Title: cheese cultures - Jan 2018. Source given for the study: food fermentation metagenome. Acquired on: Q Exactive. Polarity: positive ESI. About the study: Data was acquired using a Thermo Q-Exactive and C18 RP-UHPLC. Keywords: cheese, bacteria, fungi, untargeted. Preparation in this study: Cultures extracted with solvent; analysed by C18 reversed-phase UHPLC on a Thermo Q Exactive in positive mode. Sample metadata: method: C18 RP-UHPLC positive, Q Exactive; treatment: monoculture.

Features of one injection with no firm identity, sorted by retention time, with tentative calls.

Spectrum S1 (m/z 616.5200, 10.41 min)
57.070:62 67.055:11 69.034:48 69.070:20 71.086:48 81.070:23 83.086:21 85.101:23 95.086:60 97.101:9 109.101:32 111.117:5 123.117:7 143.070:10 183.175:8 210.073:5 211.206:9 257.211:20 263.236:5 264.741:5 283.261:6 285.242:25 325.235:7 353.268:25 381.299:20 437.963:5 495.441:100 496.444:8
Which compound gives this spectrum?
Small ions: 143.070 C7H11O3+, 123.117 C9H15+, 111.117 C8H15+, 109.101 C8H13+, 97.101 C7H13+, 95.086 C7H11+, 85.101 C6H13+, 83.086 C6H11+, 81.070 C6H9+, 71.086 C5H11+, 69.070 C5H9+, 69.034 C4H5O+, 67.055 C5H7+, 57.070 C4H9+. No confident formula. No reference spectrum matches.

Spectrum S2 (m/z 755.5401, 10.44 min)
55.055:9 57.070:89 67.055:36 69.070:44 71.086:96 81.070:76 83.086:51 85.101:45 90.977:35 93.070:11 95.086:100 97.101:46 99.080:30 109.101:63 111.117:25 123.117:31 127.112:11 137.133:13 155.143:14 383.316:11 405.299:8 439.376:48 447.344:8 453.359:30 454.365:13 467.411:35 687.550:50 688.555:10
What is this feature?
Small ions: 155.143 C10H19O+, 137.133 C10H17+, 127.112 C8H15O+, 123.117 C9H15+, 111.117 C8H15+, 109.101 C8H13+, 99.080 C6H11O+, 97.101 C7H13+, 95.086 C7H11+, 93.070 C7H9+, 85.101 C6H13+, 83.086 C6H11+, 81.070 C6H9+, 71.086 C5H11+, 69.070 C5H9+, 67.055 C5H7+, 57.070 C4H9+, 55.055 C4H7+. Formula candidates: C41H75N2O10+ (96% of fragment height). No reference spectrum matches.

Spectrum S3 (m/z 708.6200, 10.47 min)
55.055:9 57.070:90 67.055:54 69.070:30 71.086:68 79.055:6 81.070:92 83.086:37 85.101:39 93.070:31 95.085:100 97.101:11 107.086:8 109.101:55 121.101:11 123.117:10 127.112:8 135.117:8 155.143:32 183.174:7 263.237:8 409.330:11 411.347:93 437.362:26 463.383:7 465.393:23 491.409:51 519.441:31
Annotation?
Small ions: 155.143 C10H19O+, 135.117 C10H15+, 127.112 C8H15O+, 123.117 C9H15+, 121.101 C9H13+, 109.101 C8H13+, 107.086 C8H11+, 97.101 C7H13+, 95.085 C7H11+, 93.070 C7H9+, 85.101 C6H13+, 83.086 C6H11+, 81.070 C6H9+, 79.055 C6H7+, 71.086 C5H11+, 69.070 C5H9+, 67.055 C5H7+, 57.070 C4H9+, 55.055 C4H7+. No confident formula. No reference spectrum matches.

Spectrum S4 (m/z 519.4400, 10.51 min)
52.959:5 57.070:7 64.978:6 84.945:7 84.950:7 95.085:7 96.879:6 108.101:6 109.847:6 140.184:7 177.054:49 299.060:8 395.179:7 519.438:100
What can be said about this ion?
Small ions: 95.085 C7H11+, 57.070 C4H9+. No confident formula. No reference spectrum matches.

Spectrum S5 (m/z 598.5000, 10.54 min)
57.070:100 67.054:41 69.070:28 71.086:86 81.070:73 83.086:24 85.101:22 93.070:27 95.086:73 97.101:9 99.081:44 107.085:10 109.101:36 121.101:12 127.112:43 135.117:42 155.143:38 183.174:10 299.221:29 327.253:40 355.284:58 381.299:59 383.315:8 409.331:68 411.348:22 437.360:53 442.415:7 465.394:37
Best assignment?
Ion C35H68NO6+, likely [M+NH4]+ of C35H64O6; structure open. (p = 0.72).
Annotated peaks: 57.070 C4H9+; 67.054 C5H7+; 69.070 C5H9+; 71.086 C5H11+; 81.070 C6H9+; 83.086 C6H11+; 85.101 C6H13+; 93.070 C7H9+; 95.086 C7H11+; 97.101 C7H13+; 99.081 C6H11O+; 107.085 C8H11+; 109.101 C8H13+; 121.101 C9H13+; 127.112 C8H15O+; 135.117 C10H15+; 155.143 C10H19O+; 183.174 C12H23O+; 299.221 C17H31O4+; 327.253 C19H35O4+; 355.284 C21H39O4+; 381.299 C23H41O4+; 383.315 C23H43O4+; 409.331 C25H45O4+ (C10H23NO2 lost); 411.348 C25H47O4+ (C10H21NO2 lost); 465.394 C29H53O4+ (C6H15NO2 lost)

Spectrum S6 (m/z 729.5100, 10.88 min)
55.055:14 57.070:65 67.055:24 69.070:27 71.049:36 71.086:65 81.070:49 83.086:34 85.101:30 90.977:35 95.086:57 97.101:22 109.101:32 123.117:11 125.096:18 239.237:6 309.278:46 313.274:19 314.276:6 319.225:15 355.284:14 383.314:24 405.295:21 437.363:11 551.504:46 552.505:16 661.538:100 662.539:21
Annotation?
Small ions: 125.096 C8H13O+, 123.117 C9H15+, 109.101 C8H13+, 97.101 C7H13+, 95.086 C7H11+, 85.101 C6H13+, 83.086 C6H11+, 81.070 C6H9+, 71.086 C5H11+, 71.049 C4H7O+, 69.070 C5H9+, 67.055 C5H7+, 57.070 C4H9+, 55.055 C4H7+. No confident formula. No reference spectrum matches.

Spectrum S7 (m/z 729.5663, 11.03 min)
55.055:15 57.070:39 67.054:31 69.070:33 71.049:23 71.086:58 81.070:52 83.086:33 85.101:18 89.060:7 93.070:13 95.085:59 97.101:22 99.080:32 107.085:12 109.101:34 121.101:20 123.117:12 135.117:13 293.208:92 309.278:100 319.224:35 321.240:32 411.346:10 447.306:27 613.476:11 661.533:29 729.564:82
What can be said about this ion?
Tentative composition C43H78NaO7+.
Annotated peaks: 55.055 C4H7+; 57.070 C4H9+; 67.054 C5H7+; 69.070 C5H9+; 71.049 C4H7O+; 71.086 C5H11+; 81.070 C6H9+; 83.086 C6H11+; 85.101 C6H13+; 93.070 C7H9+; 95.085 C7H11+; 97.101 C7H13+; 99.080 C6H11O+; 107.085 C8H11+; 109.101 C8H13+; 121.101 C9H13+; 123.117 C9H15+; 135.117 C10H15+; 293.208 C16H30NaO3+; 309.278 C20H37O2+; 319.224 C18H32NaO3+; 321.240 C18H34NaO3+; 447.306 C25H44NaO5+; 729.564 C43H78NaO7+ (precursor)

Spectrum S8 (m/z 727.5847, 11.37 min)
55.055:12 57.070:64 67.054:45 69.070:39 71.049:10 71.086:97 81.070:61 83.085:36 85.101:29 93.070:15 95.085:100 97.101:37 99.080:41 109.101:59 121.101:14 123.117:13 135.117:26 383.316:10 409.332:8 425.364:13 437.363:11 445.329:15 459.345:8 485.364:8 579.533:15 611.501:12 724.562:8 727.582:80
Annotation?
Tentative composition C44H80NaO6+.
Annotated peaks: 55.055 C4H7+; 57.070 C4H9+; 67.054 C5H7+; 69.070 C5H9+; 71.049 C4H7O+; 71.086 C5H11+; 81.070 C6H9+; 83.085 C6H11+; 85.101 C6H13+; 93.070 C7H9+; 95.085 C7H11+; 97.101 C7H13+; 99.080 C6H11O+; 109.101 C8H13+; 121.101 C9H13+; 123.117 C9H15+; 135.117 C10H15+; 383.316 C23H43O4+; 409.332 C25H45O4+; 425.364 C26H49O4+; 437.363 C27H49O4+; 611.501 C38H68NaO4+ (C6H12O2 lost); 727.582 C44H80NaO6+ (precursor)

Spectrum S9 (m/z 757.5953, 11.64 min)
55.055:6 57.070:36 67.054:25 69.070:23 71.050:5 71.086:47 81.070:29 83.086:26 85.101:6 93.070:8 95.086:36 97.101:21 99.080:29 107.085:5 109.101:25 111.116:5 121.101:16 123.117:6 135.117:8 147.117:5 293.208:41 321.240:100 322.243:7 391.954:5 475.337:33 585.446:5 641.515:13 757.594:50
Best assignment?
Small ions: 147.117 C11H15+, 135.117 C10H15+, 123.117 C9H15+, 121.101 C9H13+, 111.116 C8H15+, 109.101 C8H13+, 107.085 C8H11+, 99.080 C6H11O+, 97.101 C7H13+, 95.086 C7H11+, 93.070 C7H9+, 85.101 C6H13+, 83.086 C6H11+, 81.070 C6H9+, 71.086 C5H11+, 69.070 C5H9+, 67.054 C5H7+, 57.070 C4H9+, 55.055 C4H7+. Formula candidates: C45H82NaO7+ (94% of fragment height); C42H81N2O9+ (97% of fragment height). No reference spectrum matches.

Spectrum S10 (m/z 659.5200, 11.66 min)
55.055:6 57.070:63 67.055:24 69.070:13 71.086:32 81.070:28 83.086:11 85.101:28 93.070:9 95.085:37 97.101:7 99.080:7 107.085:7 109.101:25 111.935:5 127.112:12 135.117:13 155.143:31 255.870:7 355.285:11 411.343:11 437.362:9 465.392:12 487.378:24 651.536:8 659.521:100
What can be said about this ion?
Ion C39H72NaO6+, likely [M+Na]+ of C39H72O6; structure open. Class: Glycerolipids. (p = 0.94).
Annotated peaks: 55.055 C4H7+; 57.070 C4H9+; 67.055 C5H7+; 69.070 C5H9+; 71.086 C5H11+; 81.070 C6H9+; 83.086 C6H11+; 85.101 C6H13+; 93.070 C7H9+; 95.085 C7H11+; 97.101 C7H13+; 99.080 C6H11O+; 107.085 C8H11+; 109.101 C8H13+; 127.112 C8H15O+; 135.117 C10H15+; 155.143 C10H19O+; 355.285 C21H39O4+; 411.343 C23H48NaO4+; 437.362 C27H49O4+; 659.521 C39H72NaO6+ (precursor)

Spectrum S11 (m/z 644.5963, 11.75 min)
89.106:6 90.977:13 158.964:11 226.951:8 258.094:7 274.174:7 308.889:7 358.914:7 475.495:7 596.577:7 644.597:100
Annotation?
Likely inorganic or metal-containing ion. (p = 0.65)
